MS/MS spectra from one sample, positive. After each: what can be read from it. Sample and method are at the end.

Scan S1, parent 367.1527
dominant, > 50 %:
231.0335 / 223.1121 [C16H15O+] / 218.0675 / 167.0827 / 89.0595 / 41.0374 [C3H5+]
intermediate, 15–50 %:
282.0083 / 268.0660 / 261.0517 / 227.0669 [C12H12NaO3+] / 195.1157 [C15H15+] / 170.1054 / 117.0674 / 57.0338 [C3H5O+] / 44.0480 / 43.0190
minor, ≤ 15 %:
223.1680 / 168.1127 / 167.1459 / 110.1069 / 93.0703 [C7H9+] / 43.0303
ID: Best ion formula, uncertain: C20H24NaO5+. A better scan would help confirm this. RT = 153 s

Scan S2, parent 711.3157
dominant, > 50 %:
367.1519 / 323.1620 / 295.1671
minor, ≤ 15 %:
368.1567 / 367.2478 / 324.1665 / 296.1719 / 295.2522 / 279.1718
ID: Best ion formula, uncertain: C40H48NaO10+. RT = 153 s

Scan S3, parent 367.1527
dominant, > 50 %:
323.1613 [C19H24NaO3+] / 295.1661
intermediate, 15–50 %:
367.1506 [C20H24NaO5+ (precursor)]
minor, ≤ 15 %:
324.1656 / 296.1690 / 295.2542 / 279.1694 / 255.0971 / 241.0821
ID: Best ion formula, uncertain: C20H24NaO5+. RT = 155 s

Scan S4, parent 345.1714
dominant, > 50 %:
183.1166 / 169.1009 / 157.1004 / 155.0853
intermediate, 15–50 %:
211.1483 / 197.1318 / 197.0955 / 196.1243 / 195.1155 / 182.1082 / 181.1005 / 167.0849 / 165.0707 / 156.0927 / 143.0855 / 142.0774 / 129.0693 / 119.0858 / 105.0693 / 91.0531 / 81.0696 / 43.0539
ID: Reads as calcium adduct ion (CaC17H27N3O2+). RT = 155 s

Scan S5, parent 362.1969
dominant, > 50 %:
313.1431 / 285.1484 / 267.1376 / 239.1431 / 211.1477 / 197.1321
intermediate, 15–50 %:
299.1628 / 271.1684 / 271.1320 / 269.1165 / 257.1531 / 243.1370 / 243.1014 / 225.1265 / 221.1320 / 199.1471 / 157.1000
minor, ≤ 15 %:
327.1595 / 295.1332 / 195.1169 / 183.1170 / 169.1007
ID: Reads as calcium adduct ion (CaC16H34O6+). RT = 156 s

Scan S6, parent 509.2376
dominant, > 50 %:
173.0960 [C12H13O+] / 145.1011 [C11H13+] / 83.0491 [C5H7O+] / 55.0538 [C4H7+]
intermediate, 15–50 %:
215.1066 [C14H15O2+] / 189.0908 [C12H13O2+] / 171.0794 [C12H11O+] / 158.0725 [C11H10O+•] / 43.0178 [C2H3O+]
minor, ≤ 15 %:
261.1118 [C15H17O4+] / 225.0893 [C15H13O2+] / 191.1066 [C12H15O2+] / 187.1109 [C13H15O+] / 163.1110 [C11H15O+] / 161.0965 [C11H13O+] / 155.0856 [C12H11+] / 149.0959 [C10H13O+] / 144.0937 / 143.0844 [C11H11+] / 125.0607 / 117.0703 [C9H9+] / 57.0693 [C4H9+]
ID: [M+H]+ of C26H36O10; best candidate, uncertain: Nortrilobolide, CC=C(C)C(=O)OC1CC2C(=C1C)C1OC(=O)C(C)(O)C1(O)C(OC(=O)CCC)CC2(C)OC(C)=O. RT = 157 s.
Ranked candidates for C26H36O10 [M+H]+: Nortrilobolide, CC=C(C)C(=O)OC1CC2C(=C1C)C1OC(=O)C(C)(O)C1(O)C(OC(=O)CCC)CC2(C)OC(C)=O 0.60; none of these 0.40

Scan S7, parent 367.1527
dominant, > 50 %:
367.1513 [C20H24NaO5+ (precursor)] / 323.1619 [C19H24NaO3+]
intermediate, 15–50 %:
295.1660 [C18H24NaO2+]
minor, ≤ 15 %:
349.2369 / 323.2499 / 279.1711
ID: Best ion formula, uncertain: C20H24NaO5+. RT = 157 s

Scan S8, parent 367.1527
dominant, > 50 %:
295.1664
intermediate, 15–50 %:
367.1518 [C20H24NaO5+ (precursor)] / 323.1599 [C19H24NaO3+]
minor, ≤ 15 %:
324.2476 / 324.1623 / 296.1695 / 295.2565 / 295.2226 / 295.0962 / 291.1320 / 279.1720 / 227.0674 [C12H12NaO3+] / 131.0858 / 121.1032 / 85.0632
ID: Best ion formula, uncertain: C20H24NaO5+. RT = 157 s

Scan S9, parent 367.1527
dominant, > 50 %:
183.0678 / 173.0909 / 161.0859 / 151.0743 [C9H11O2+] / 134.1039 / 128.0626 [C10H8+•] / 96.9953 / 71.0486 [C4H7O+] / 55.0537 [C4H7+] / 43.0178 [C2H3O+]
intermediate, 15–50 %:
187.1120 [C13H15O+] / 162.1008 / 155.0837 / 134.9843 / 133.0625 [C7H10NaO+] / 131.0832 / 97.0186 / 43.0341
minor, ≤ 15 %:
151.1175 / 134.1465 / 133.1637 / 133.0840
ID: Best ion formula, uncertain: C20H24NaO5+. A better scan would help confirm this. RT = 158 s

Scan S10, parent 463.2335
dominant, > 50 %:
217.0846 [C13H13O3+] / 161.0966 [C11H13O+] / 143.0851 [C11H11+] / 43.0175 [C2H3O+]
intermediate, 15–50 %:
278.1459 / 277.1087 / 231.1002 [C14H15O3+] / 229.0826 / 215.1038 / 189.0933 / 160.0865 / 99.0798 [C6H11O+] / 95.0846 [C7H11+] / 83.0487 [C5H7O+] / 71.0841 / 67.0541 [C5H7+] / 58.0279 / 57.0692 [C4H9+]
minor, ≤ 15 %:
251.0908 [C13H15O5+] / 221.1142 / 213.0895 [C14H13O2+] / 203.1063 [C13H15O2+]
ID: Best ion formula, uncertain: C25H35O8+. A better scan would help confirm this. RT = 158 s

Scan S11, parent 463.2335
dominant, > 50 %:
213.0914 [C14H13O2+] / 171.0801 [C12H11O+] / 143.0848 [C11H11+] / 43.0170 [C2H3O+]
intermediate, 15–50 %:
233.0799 [C13H13O4+] / 189.0892 [C12H13O2+] / 173.0959 [C12H13O+] / 167.0840 [C13H11+] / 161.0970 / 157.0314 / 144.0892 / 142.0766 [C11H10+•] / 141.0678 / 128.0607 [C10H8+•] / 119.0485 [C8H7O+] / 117.0134 / 98.9743 / 95.0868 / 83.0120 [C4H3O2+] / 81.0708 [C6H9+] / 67.0529 [C5H7+] / 43.0283
ID: Best ion formula, uncertain: C25H35O8+. RT = 158 s.
Ranked candidates for C25H34O8 [M+H]+: CCCCC(O)C=CCC1(OC(C)=O)C=CC(=O)C1=CC=CC(CCC(=O)OC)OC(C)=O 0.10; none of these 0.90

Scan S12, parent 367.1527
dominant, > 50 %:
367.1507 [C20H24NaO5+ (precursor)]
intermediate, 15–50 %:
323.1609 [C19H24NaO3+] / 295.1656 [C18H24NaO2+]
minor, ≤ 15 %:
349.1599 / 324.3994 / 324.1630 / 323.2523 / 308.2648 / 296.1700 / 291.1333 / 279.1708 [C18H24NaO+] / 261.1074 [C13H18NaO4+] / 259.1674 / 241.0822 [C13H14NaO3+] / 190.0929 / 159.0615 / 135.1184 / 131.0696 [C6H11O3+] / 71.0472
ID: Best ion formula, uncertain: C20H24NaO5+. RT = 159 s

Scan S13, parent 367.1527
dominant, > 50 %:
295.1663 / 240.1331 / 212.0109 / 208.9906 / 147.1158 [C11H15+] / 110.9883 / 69.0706 [C5H9+] / 53.0375 [C4H5+] / 53.0010 [C3HO+] / 43.0170 [C2H3O+]
intermediate, 15–50 %:
281.0785 / 266.9927 / 212.0255 / 204.0508 / 141.0653 / 126.9491 / 94.9779 / 87.1059
minor, ≤ 15 %:
267.8019 / 209.0482 / 200.2400 / 147.1409
ID: Best ion formula, uncertain: C20H24NaO5+. A better scan would help confirm this. RT = 159 s

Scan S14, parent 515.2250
dominant, > 50 %:
249.0886 / 157.1008 [C12H13+] / 111.0411 [C4H8NaO2+]
intermediate, 15–50 %:
179.0825 / 83.0098 [C2H4NaO2+]
minor, ≤ 15 %:
355.1510 / 327.1563 / 267.1346 [C16H20NaO2+] / 267.0994 / 250.0919 / 249.1674 / 245.1165 / 239.1037 [C14H16NaO2+] / 157.1627 / 142.0765 / 111.0939 / 111.0044 [C3H4NaO3+]
ID: Best ion formula, uncertain: C26H36NaO9+. This ion alone may not settle the call. RT = 161 s

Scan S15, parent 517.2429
dominant, > 50 %:
249.0884 / 111.0408 [C4H8NaO2+]
intermediate, 15–50 %:
179.0830 / 157.1008 [C12H13+] / 83.0101 [C2H4NaO2+]
minor, ≤ 15 %:
415.1716 / 355.1514 [C19H24NaO5+] / 327.1560 / 267.1347 [C16H20NaO2+] / 267.0985 [C15H16NaO3+] / 263.2361 / 250.0928 / 245.2255 / 239.1042 / 157.1633 / 142.0777 / 111.0050 [C3H4NaO3+]
ID: Best ion formula, uncertain: C26H38NaO9+. This ion alone may not settle the call. RT = 163 s

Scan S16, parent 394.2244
dominant, > 50 %:
137.1321 [C10H17+]
intermediate, 15–50 %:
345.1700 [C20H25O5+] / 241.0710 [C11H13O6+]
minor, ≤ 15 %:
377.1956 [C21H29O6+] / 327.1601 / 317.1744 [C19H25O4+] / 313.1429 [C19H21O4+] / 299.1632 / 285.1483 [C18H21O3+] / 271.1687 [C18H23O2+] / 211.1479 / 209.0442 [C10H9O5+] / 181.0490 [C9H9O4+] / 81.0693 [C6H9+]
ID: Best ion formula, uncertain: C21H32NO6+. RT = 168 s

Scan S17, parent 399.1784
dominant, > 50 %:
262.0446
intermediate, 15–50 %:
203.0316 [C9H8NaO4+]
minor, ≤ 15 %:
399.1775 [C21H28NaO6+ (precursor)] / 263.0520 [C11H12NaO6+]
ID: Best ion formula, uncertain: C21H28NaO6+. RT = 170 s

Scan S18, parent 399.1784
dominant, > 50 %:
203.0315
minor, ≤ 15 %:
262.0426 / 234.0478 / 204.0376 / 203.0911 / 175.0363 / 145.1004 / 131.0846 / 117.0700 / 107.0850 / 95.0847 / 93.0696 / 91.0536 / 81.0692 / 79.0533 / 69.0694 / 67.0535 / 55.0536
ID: Best ion formula, uncertain: C23H27O6+. Some main peaks are unassigned, so the spectrum may be mixed. RT = 170 s

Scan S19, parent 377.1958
dominant, > 50 %:
137.1318 [C10H17+] / 81.0697 [C6H9+]
intermediate, 15–50 %:
285.1501 / 181.0493 [C9H9O4+] / 139.0386 [C7H7O3+] / 95.0849 [C7H11+]
minor, ≤ 15 %:
271.2151 / 239.1413 [C17H19O+] / 217.0835 / 211.1485 [C16H19+] / 209.0445 [C10H9O5+] / 206.1994 / 197.1318 [C15H17+] / 149.0232 [C8H5O3+] / 138.1362 / 136.1196 / 135.1163 [C10H15+] / 109.1016 [C8H13+] / 107.0850 / 93.0705 [C7H9+] / 69.0694 [C5H9+] / 43.0541
ID: Best ion formula, uncertain: C21H29O6+. RT = 171 s

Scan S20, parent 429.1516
dominant, > 50 %:
83.0488 [C5H7O+]
intermediate, 15–50 %:
329.0997 / 235.0602 [C12H11O5+] / 219.1008 [C13H15O3+]
minor, ≤ 15 %:
291.1222 [C16H19O5+] / 289.1058 / 263.0929 / 261.1115 [C15H17O4+] / 247.0958 [C14H15O4+] / 235.0954 [C13H15O4+] / 233.1157 / 217.0852 [C13H13O3+] / 209.0807 [C11H13O4+] / 207.0650 [C11H11O4+] / 205.0856 [C12H13O3+] / 191.0711 / 189.0903 [C12H13O2+] / 113.0590 [C6H9O2+] / 83.0941 / 55.0536 [C4H7+] / 43.0534 [C3H7+] / 43.0172 [C2H3O+]
ID: C21H26NaO8+; most likely C21H26O8 as [M+Na]+. No structure assigned. RT = 172 s

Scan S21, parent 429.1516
dominant, > 50 %:
83.0488 [C5H7O+] / 55.0536 [C4H7+] / 43.0173 [C2H3O+]
intermediate, 15–50 %:
207.0643 [C11H11O4+] / 189.0905 [C12H13O2+] / 177.0551 [C10H9O3+] / 165.0544 [C9H9O3+] / 161.0958 [C11H13O+] / 149.0595 [C9H9O2+] / 137.0591 [C8H9O2+] / 133.0646 [C9H9O+] / 121.0642 [C8H9O+] / 109.0653 [C7H9O+] / 43.0534 [C3H7+]
minor, ≤ 15 %:
191.0698 [C11H11O3+] / 187.0763 / 179.0689 [C10H11O3+] / 161.0596 [C10H9O2+] / 151.0751 [C9H11O2+] / 113.0592 [C6H9O2+] / 105.0702 [C8H9+] / 57.0330 [C3H5O+]
ID: C21H26NaO8+; most likely C21H26O8 as [M+Na]+. No structure assigned. A better scan would help confirm this. RT = 172 s

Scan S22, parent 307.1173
dominant, > 50 %:
43.0173 [C2H3O+]
intermediate, 15–50 %:
133.0644 [C9H9O+] / 118.0407 [C8H6O+•] / 90.0458 [C7H6+•]
minor, ≤ 15 %:
176.0456 / 165.0539 [C9H9O3+] / 149.0584 [C9H9O2+] / 147.0435 [C9H7O2+] / 137.0591 [C8H9O2+] / 131.0477 [C9H7O+] / 121.0636 [C8H9O+] / 115.0537 [C9H7+] / 109.0642 [C7H9O+] / 107.0482 [C7H7O+] / 105.0689 [C8H9+] / 103.0538 [C8H7+] / 93.0686 [C7H9+] / 91.0531 [C7H7+] / 79.0539 [C6H7+] / 77.0378 [C6H5+] / 55.0172 [C3H3O+] / 43.0532 [C3H7+]
ID: Composition C16H19O6+; not identified further. A better scan would help confirm this. RT = 173 s

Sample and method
Source: Thapsia garganica
Preparation in this study: Tissues snap frozen, stored at -20C, extracted and analysed by LC-MS on an Agilent 6545 Q-TOF.
Project: Thapsia Chemical Defense
